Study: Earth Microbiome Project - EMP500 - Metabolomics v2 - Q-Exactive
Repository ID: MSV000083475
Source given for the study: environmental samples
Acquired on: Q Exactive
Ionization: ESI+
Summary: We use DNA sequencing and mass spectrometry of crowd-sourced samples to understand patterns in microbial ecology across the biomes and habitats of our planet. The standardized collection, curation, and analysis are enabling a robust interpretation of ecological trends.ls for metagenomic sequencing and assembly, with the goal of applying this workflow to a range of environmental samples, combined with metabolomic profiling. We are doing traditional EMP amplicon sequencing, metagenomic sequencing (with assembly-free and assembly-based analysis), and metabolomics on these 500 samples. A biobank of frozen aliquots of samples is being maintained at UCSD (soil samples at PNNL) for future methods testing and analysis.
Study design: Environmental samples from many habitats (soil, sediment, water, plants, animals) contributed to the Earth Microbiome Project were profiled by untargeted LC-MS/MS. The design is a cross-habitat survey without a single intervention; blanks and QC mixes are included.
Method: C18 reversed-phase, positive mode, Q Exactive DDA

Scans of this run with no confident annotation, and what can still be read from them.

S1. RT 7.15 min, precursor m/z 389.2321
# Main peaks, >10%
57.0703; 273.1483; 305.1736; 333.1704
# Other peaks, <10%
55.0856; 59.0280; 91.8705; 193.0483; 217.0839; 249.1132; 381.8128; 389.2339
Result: Best ion formula, uncertain: C23H33O5+.
Peak formulas, by exact mass: 57.0703: C4H9+ | 273.1483: C17H21O3+ | 305.1736: C18H25O4+ loss of C5H8O | 333.1704: C19H25O5+ loss of C4H8 | 389.2339: C23H33O5+ precursor

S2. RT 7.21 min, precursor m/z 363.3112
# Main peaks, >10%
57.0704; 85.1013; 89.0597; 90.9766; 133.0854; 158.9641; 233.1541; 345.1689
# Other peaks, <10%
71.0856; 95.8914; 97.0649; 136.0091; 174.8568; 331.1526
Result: Best ion formula, uncertain: C20H43O5+. Some main peaks are unassigned, so the spectrum may be mixed.

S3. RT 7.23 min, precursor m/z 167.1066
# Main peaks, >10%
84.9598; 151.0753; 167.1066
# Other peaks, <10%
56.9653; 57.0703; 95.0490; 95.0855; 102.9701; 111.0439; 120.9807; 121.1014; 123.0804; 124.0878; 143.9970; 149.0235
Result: Likely formula C10H14O2 ([M+H]+, ion C10H15O2+).

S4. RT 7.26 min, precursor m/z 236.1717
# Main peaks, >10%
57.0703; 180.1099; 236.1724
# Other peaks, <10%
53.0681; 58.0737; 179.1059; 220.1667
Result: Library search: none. Formula: undetermined. Precursor loses C4H8 to 180.1099.

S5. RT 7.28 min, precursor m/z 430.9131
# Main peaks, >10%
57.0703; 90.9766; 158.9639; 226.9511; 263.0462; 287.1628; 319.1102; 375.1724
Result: Likely salt cluster ion: C6H6O12Na7+.

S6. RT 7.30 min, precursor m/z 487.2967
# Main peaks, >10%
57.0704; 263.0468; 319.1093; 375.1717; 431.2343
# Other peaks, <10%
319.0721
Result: [M+H]+ of C29H43O4P; best candidate, uncertain: CC(C)(C)c1cc2c(c(C(C)(C)C)c1)OP(=O)(O)Oc1c(cc(C(C)(C)C)cc1C(C)(C)C)C2.
Peak formulas, by exact mass: 57.0704: C4H9+ | 263.0468: C13H12O4P+ | 319.1093: C17H20O4P+ | 375.1717: C21H28O4P+ | 431.2343: C25H36O4P+ loss of C4H8
Chance of each structure for C29H43O4P [M+H]+: CC(C)(C)c1cc2c(c(C(C)(C)C)c1)OP(=O)(O)Oc1c(cc(C(C)(C)C)cc1C(C)(C)C)C2, p=54% | CC(C)(C)c1ccc2c(C(C)(C)C)c1Cc1c(C(C)(C)C)ccc(c1C(C)(C)C)OP(=O)(O)O2, p=4% | COP1(=O)Oc2c(cc(C(C)(C)C)cc2C(C)(C)C)-c2cc(C(C)(C)C)cc(C(C)(C)C)c2O1, p=4% | CC(C)(C)c1cc2c(c(C(C)(C)C)c1)Cc1c(cc(C(C)(C)C)cc1C(C)(C)C)OP(=O)(O)O2, p=4% | none of these, p=34%

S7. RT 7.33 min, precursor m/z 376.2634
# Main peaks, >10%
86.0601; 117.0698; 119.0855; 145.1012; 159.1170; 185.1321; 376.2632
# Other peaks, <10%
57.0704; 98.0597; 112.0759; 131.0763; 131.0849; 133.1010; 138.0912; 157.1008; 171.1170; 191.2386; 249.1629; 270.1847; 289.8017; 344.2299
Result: Best ion formula, uncertain: C26H34NO+.
Peak formulas, by exact mass: 86.0601: C4H8NO+ | 117.0698: C9H9+ | 119.0855: C9H11+ | 131.0849: C10H11+ | 145.1012: C11H13+ | 157.1008: C12H13+ | 159.1170: C12H15+ | 171.1170: C13H15+ | 185.1321: C14H17+ | 249.1629: C19H21+ | 270.1847: C18H24NO+ | 376.2632: C26H34NO+ precursor

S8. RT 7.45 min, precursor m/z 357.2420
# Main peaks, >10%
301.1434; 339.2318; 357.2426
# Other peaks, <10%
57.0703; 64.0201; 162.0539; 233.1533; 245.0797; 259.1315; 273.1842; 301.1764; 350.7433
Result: Composition C23H33O3+; not identified further. This scan alone may not settle the call.

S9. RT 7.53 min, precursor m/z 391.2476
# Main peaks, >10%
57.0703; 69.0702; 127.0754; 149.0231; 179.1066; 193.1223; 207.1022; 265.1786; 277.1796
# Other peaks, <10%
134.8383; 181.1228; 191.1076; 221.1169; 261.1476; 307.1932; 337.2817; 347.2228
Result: Likely formula C23H34O5 ([M+H]+, ion C23H35O5+).
Peak formulas, by exact mass: 57.0703: C4H9+ | 69.0702: C5H9+ | 127.0754: C7H11O2+ | 149.0231: C8H5O3+ | 179.1066: C11H15O2+ | 181.1228: C11H17O2+ | 193.1223: C12H17O2+ | 207.1022: C12H15O3+ | 221.1169: C13H17O3+ | 261.1476: C16H21O3+ | 277.1796: C17H25O3+ | 347.2228: C21H31O4+ loss of C2H4O

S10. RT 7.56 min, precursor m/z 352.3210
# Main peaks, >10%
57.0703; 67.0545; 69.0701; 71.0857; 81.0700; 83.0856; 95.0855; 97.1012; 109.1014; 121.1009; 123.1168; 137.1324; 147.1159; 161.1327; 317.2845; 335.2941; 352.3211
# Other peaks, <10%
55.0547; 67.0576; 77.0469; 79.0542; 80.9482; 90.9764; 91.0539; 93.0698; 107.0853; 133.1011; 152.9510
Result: A weak lead: FA 22:3, C22H38O2, [M+NH4]+.
Peak formulas, by exact mass: 55.0547: C4H7+ | 57.0703: C4H9+ | 67.0545: C5H7+ | 69.0701: C5H9+ | 71.0857: C5H11+ | 79.0542: C6H7+ | 81.0700: C6H9+ | 83.0856: C6H11+ | 91.0539: C7H7+ | 93.0698: C7H9+ | 95.0855: C7H11+ | 97.1012: C7H13+ | 107.0853: C8H11+ | 109.1014: C8H13+ | 121.1009: C9H13+ | 123.1168: C9H15+ | 133.1011: C10H13+ | 137.1324: C10H17+ | 147.1159: C11H15+ | 161.1327: C12H17+ | 317.2845: C22H37O+ loss of H2O + NH3 | 335.2941: C22H39O2+ loss of NH3 | 352.3211: C22H42NO2+ precursor

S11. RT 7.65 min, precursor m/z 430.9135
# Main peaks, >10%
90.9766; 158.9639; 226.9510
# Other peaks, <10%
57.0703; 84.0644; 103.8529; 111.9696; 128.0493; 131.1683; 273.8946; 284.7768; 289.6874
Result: Likely salt cluster ion: C6H6O12Na7+.

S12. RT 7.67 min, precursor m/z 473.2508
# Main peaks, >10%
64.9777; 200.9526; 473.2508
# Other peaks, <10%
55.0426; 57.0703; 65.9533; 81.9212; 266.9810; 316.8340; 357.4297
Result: Best ion formula, uncertain: C25H38NaO7+. This scan alone may not settle the call.

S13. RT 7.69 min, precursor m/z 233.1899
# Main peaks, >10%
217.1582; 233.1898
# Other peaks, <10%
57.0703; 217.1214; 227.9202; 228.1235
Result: Likely formula C16H24O ([M+H]+, ion C16H25O+).
Peak formulas, by exact mass: 57.0703: C4H9+ | 217.1582: C15H21O+ loss of CH4 | 233.1898: C16H25O+ precursor

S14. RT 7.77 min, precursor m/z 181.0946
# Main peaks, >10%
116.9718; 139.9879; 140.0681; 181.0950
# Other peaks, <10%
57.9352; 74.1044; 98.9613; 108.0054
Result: Best ion formula, uncertain: C7H14N2NaO2+. Some main peaks are unassigned, so the spectrum may be mixed.

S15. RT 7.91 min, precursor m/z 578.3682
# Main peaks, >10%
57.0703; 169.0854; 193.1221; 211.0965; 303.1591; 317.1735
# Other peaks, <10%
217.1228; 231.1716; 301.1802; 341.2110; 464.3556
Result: Likely formula C32H48O8 ([M+NH4]+, ion C32H52NO8+).
Peak formulas, by exact mass: 57.0703: C4H9+ | 169.0854: C9H13O3+ | 193.1221: C12H17O2+ | 211.0965: C11H15O4+ | 217.1228: C14H17O2+ | 301.1802: C19H25O3+ | 303.1591: C18H23O4+ | 317.1735: C19H25O4+ | 341.2110: C22H29O3+

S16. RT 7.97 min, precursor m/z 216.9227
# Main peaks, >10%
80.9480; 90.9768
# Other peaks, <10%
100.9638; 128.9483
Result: Likely inorganic or metal-containing ion.
